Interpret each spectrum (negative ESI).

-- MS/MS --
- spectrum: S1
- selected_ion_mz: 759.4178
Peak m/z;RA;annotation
171.1018;10000;C9H15O3-
309.2072;3840;C18H29O4-
291.1969;1560;C18H27O3-
61.9871;1420;
253.0928;1350;C9H17O8-
197.1177;1270;C11H17O3-
59.0126;930;
235.0819;570;C9H15O7-
209.1178;530;C12H17O3-
87.0075;490;
172.1050;440;
-> Ion formula probably C38H63O15-. Estimated probability 0.51. Energy setting: 27.5.

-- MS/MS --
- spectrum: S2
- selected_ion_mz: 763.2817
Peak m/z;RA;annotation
134.0364;10000;C8H6O2-•
193.0500;9380;C10H9O4-
299.0560;3550;C16H11O6-
265.0717;2340;C13H13O6-
367.1035;2190;C17H19O9-
284.0326;2070;C15H8O6-•
175.0392;1710;C10H7O3-
149.0599;1281;C9H9O2-
235.0612;1250;C12H11O5-
160.0158;1150;
325.0936;1100;C15H17O8-
59.0125;1040;
307.0819;860;C15H15O7-
99.0077;830;
71.0125;740;
194.0535;600;
87.0074;500;
117.0331;460;
203.0556;450;C8H11O6-
221.0810;430;C12H13O4-
135.0396;410;
-> Ion formula probably C37H47O17-. Estimated probability 0.76. Energy setting: 27.5.

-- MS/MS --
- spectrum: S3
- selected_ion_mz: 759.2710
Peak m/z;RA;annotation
59.0125;10000;
715.2824;8579;C33H47O17- (loss of CO2)
465.1611;5249;C19H29O13-
223.1335;3579;C13H19O3-
423.1510;1750;C17H27O12-
71.0126;1730;
267.1235;1660;C14H19O5-
249.1130;1591;C14H17O4-
187.1121;1479;C13H15O-
161.0447;1360;C6H9O5-
716.2853;1320;
161.0966;1220;C11H13O-
113.0234;970;C5H5O3-
101.0233;930;
205.1230;920;C13H17O2-
207.1025;880;C12H15O3-
85.0283;820;
87.0075;710;
161.1325;680;C12H17-
99.0078;620;C4H3O3-
189.0906;620;
73.0280;600;
57.0332;580;
107.0492;580;
163.1118;560;C11H15O-
71.0490;550;
466.1654;450;
405.1402;420;C17H25O11-
-> Ion formula C34H47O19-; adduct and structure open. Estimated probability 0.96. Energy setting: 27.5.

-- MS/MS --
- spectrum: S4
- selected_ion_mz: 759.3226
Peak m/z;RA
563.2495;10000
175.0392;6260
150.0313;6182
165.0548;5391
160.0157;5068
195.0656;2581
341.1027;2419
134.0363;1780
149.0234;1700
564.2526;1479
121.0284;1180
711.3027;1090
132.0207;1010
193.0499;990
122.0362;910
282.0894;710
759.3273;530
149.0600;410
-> Small ions: 150.0313 C6H4N3O2-, 122.0362 C5H4N3O-. No confident formula. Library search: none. Energy setting: 27.5.

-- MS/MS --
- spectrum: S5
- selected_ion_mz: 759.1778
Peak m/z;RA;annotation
595.1302;10000;C26H27O16-
300.0273;9160;C15H8O7-•
271.0248;4580;
759.1787;4441;precursor
299.0196;3301;
301.0339;2120;
326.0430;1880;C17H10O7-•
596.1348;1660;
621.1459;1650;C28H29O16-
255.0294;1520;
119.0491;1180;
193.0500;840;C10H9O4-
243.0299;760;C13H7O5-
327.0499;730;C17H11O7-
272.0292;710;
151.0025;630;
283.0245;630;
316.0215;550;
134.0361;540;
173.0441;420;
-> Ion C35H35O19-, likely [M-H]- of C35H36O19; structure open. Likely class: Flavonoids. Estimated probability 0.89. Energy setting: 27.5.

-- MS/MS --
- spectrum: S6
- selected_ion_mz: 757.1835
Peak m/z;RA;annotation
757.1836;10000;precursor
301.0352;9819;C15H9O7-
299.0198;8408;
300.0273;7798;C15H8O7-•
271.0250;7139;
463.0885;4241;C21H19O12-
595.1298;1920;C26H27O16-
151.0028;1180;
243.0301;930;C13H7O5-
302.0395;830;
272.0286;660;
594.1214;600;
107.0126;470;
178.9977;450;
255.0301;440;
464.0915;400;
-> Tentatively O=c1c(OC2OC(CO)C(O)C(O)C2OC2OCC(O)C(O)C2O)c(-c2ccc(O)c(O)c2)oc2cc(OC3OC(CO)C(O)C(O)C3O)cc(O)c12 or a related isomer (C32H38O21, [M-H]-). Estimated probability 0.51. Energy setting: 27.5.

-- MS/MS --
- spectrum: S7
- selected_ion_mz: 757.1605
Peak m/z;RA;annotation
739.1504;10000;C35H31O18- (loss of H2O)
108.0205;9590;
152.0106;8320;C7H4O4-•
153.0188;3540;C7H5O4-
423.0717;3430;C22H15O9-
109.0287;3210;C6H5O2-
351.0867;3181;C20H15O6-
695.1625;3110;C34H31O16- (loss of CH2O3)
353.1029;2930;C20H17O6-
300.0271;2700;C15H8O7-•
193.0501;2690;C10H9O4-
315.0720;2490;C13H15O9-
338.0793;2430;C19H14O6-•
323.0563;2380;C18H11O6-
277.0502;2350;C17H9O4-
159.0444;2310;C10H7O2-
713.1707;2080;C34H33O17- (loss of CO2)
271.0237;1930;
209.1175;1760;C12H17O3-
134.0365;1750;C8H6O2-•
740.1525;1630;
173.0603;1550;C11H9O2-
322.0472;1490;C18H10O6-•
669.1815;1440;C33H33O15- (loss of C2O4)
321.0406;1420;
337.0716;1370;C19H13O6-
379.0829;1230;C21H15O7-
316.0224;1220;C15H8O8-•
-> Ion formula probably C35H33O19-. Estimated probability 0.59. Energy setting: 27.5.

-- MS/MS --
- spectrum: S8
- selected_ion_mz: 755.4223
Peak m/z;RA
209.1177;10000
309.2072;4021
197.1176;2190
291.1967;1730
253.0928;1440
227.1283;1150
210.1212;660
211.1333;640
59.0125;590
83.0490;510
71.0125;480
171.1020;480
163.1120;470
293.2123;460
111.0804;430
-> Candidate ion formulas, none certain: C40H59N4O10- (score 0.09, explains 96%). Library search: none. Energy setting: 27.5.

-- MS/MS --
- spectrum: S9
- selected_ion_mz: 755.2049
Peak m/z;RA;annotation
299.0198;10000;
314.0432;8818;C16H10O7-•
755.2034;8579;precursor
271.0247;4780;
315.0503;4500;C16H11O7-
243.0295;3669;C13H7O5-
300.0262;2930;
255.0293;1630;
285.0398;1070;C15H9O6-
151.0029;760;
272.0284;670;
199.0401;620;C12H7O3-
286.0470;520;
227.0347;470;C13H7O4-
257.0455;470;C14H9O5-
242.0219;450;
270.0166;440;
-> Tentatively COc1cc(-c2oc3cc(O)cc(O)c3c(=O)c2OC2OC(COC3OC(C)C(O)C(O)C3O)C(O)C(O)C2OC2OCC(O)(CO)C2O)ccc1O or a related isomer (C33H40O20, [M-H]-). Likely class: Flavonoids. Estimated probability 0.53. Energy setting: 27.5.
Possible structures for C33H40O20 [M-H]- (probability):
  COc1cc(-c2oc3cc(O)cc(O)c3c(=O)c2OC2OC(COC3OC(C)C(O)C(O)C3O)C(O)C(O)C2OC2OCC(O)(CO)C2O)ccc1O, p=0.29
  COc1cc(-c2oc3cc(O)cc(O)c3c(=O)c2OC2OC(COC3OCC(O)C(O)C3O)C(O)C(O)C2OC2OC(C)C(O)C(O)C2O)ccc1O, p=0.11
  COc1cc(-c2oc3cc(O)cc(O)c3c(=O)c2OC2OC(COC3OC(C)C(O)C(O)C3O)C(O)C(O)C2OC2OCC(O)C(O)C2O)ccc1O, p=0.06
  other, p=0.54

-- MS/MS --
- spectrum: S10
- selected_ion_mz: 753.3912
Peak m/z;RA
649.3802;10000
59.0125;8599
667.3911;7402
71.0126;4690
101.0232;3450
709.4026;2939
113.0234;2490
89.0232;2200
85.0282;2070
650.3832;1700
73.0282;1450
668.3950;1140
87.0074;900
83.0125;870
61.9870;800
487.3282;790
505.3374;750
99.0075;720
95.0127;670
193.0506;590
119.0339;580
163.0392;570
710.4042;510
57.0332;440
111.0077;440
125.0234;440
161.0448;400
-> Mass differences fit CO2 to 709.4026, C3H2O3 to 667.3911. No confident formula. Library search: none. Energy setting: 27.5.

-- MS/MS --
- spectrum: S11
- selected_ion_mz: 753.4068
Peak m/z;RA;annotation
183.1384;10000;C11H19O2-
753.4077;7051;precursor
209.1179;3081;C12H17O3-
289.1808;2271;C18H25O3-
307.1913;2030;C18H27O4-
59.0125;1281;
165.1279;1270;C11H17O-
227.1280;1200;C12H19O4-
71.0126;1190;
253.0925;930;C9H17O8-
245.1902;790;C17H25O-
185.1182;730;C10H17O3-
101.0232;700;
445.2064;640;C21H33O10-
207.1019;610;C12H15O3-
309.2068;580;C18H29O4-
125.0965;570;C8H13O-
223.1346;550;C13H19O3-
655.3327;550;C33H51O13- (loss of C6H10O)
235.0819;530;C9H15O7-
163.1118;450;C11H15O-
97.0283;430;
87.0075;420;
224.1367;410;
225.1126;410;C12H17O4-
-> Ion C39H61O14-, likely [M-H]- of C39H62O14; structure open. Estimated probability 0.75. Energy setting: 27.5.

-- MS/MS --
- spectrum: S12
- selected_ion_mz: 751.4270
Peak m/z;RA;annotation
751.4269;10000;precursor
195.1385;7539;C12H19O2-
96.9589;3950;
293.2123;3201;C18H29O3-
177.1277;1440;C12H17O-
59.0125;1010;
239.1288;740;C13H19O4-
253.0928;710;C9H17O8-
71.0126;630;
475.2173;530;C22H35O11-
61.9871;500;
101.0233;490;
223.1328;490;
78.9575;440;
196.1418;440;
89.0231;340;
-> Ion formula probably C40H63O13-. Estimated probability 0.63. Energy setting: 27.5.

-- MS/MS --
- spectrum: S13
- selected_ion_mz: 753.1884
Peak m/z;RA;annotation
753.1877;10000;precursor
159.0442;8071;C10H7O2-
327.1235;5962;C19H19O5-
353.1031;5581;C20H17O6-
297.0758;4170;C17H13O5-
173.0599;3879;C11H9O2-
312.1005;3689;C18H16O5-•
338.0794;3501;C19H14O6-•
161.0598;2920;C10H9O2-
323.0561;2700;C18H11O6-
251.0708;2460;C16H11O3-
279.0656;2410;C17H11O4-
277.0497;2350;C17H9O4-
160.0521;2240;C10H8O2-•
337.0710;2090;C19H13O6-
397.0922;1970;C21H17O8-
295.0601;1860;C17H11O5-
487.1242;1689;C24H23O11-
371.1128;1680;C20H19O7-
137.0234;1440;
443.1353;1390;C23H23O9-
305.0458;1281;
351.0869;1270;C20H15O6-
423.0714;1240;C22H15O9-
513.1006;1240;
322.0475;1170;C18H10O6-•
693.1699;1150;
415.1042;940;C21H19O9-
-> Ion formula probably C33H37O20-. Estimated probability 0.72. Energy setting: 27.5.

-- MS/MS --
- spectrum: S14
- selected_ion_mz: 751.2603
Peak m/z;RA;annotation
193.0499;10000;C10H9O4-
134.0363;9160;C8H6O2-•
239.1074;1130;C16H15O2-
175.0392;940;C10H7O3-
133.0286;880;C8H5O2-
160.0157;810;
117.0335;680;
149.0599;660;C9H9O2-
194.0533;490;
-> Ion formula probably C39H43O15-. Estimated probability 0.80. Energy setting: 27.5.

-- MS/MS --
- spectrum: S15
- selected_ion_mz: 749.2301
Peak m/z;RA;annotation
455.1347;10000;C24H23O9-
425.0874;1740;C22H17O9-
456.1378;1310;
397.0932;830;C21H17O8-
426.0941;700;
-> Ion formula probably C35H41O18-. Estimated probability 0.51. Energy setting: 27.5.

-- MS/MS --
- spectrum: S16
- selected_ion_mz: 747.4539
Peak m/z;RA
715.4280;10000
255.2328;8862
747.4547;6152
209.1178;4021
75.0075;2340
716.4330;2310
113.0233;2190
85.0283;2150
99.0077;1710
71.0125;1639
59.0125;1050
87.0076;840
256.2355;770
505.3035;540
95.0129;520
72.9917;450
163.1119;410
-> Mass differences fit CH4O to 715.4280. Candidate ion formulas, none certain: C39H63N4O10- (score 0.08, explains 85%). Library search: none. Energy setting: 27.5.

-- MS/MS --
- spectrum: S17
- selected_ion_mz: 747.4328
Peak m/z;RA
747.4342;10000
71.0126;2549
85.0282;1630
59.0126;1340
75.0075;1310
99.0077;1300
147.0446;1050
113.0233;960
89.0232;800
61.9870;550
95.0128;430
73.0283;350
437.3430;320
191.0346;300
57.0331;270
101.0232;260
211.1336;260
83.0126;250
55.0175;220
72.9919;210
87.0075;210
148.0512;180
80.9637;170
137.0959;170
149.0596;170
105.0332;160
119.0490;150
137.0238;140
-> Ion formula probably C41H63O12-. Energy setting: 27.5.

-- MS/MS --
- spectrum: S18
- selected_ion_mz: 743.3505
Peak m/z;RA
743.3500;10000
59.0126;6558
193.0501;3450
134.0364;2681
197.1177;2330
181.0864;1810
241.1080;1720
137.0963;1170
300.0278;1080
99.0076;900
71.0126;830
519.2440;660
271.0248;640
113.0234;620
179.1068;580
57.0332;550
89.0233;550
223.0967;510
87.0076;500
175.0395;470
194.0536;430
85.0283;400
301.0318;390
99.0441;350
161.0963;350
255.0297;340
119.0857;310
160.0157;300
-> Candidate ion formulas, none certain: C37H51N4O12- (score 0.25, explains 97%). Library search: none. Energy setting: 27.5.

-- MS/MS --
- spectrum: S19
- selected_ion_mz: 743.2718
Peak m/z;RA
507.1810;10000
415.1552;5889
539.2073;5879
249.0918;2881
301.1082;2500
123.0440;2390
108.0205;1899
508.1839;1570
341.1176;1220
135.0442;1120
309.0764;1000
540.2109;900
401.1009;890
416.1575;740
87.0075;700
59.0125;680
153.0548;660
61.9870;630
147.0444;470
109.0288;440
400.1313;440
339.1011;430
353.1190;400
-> Small ions: 108.0205 C4H2N3O-. Candidate ion formulas, none certain: C42H39N4O9- (score 0.09, explains 94%). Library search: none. Energy setting: 27.5.
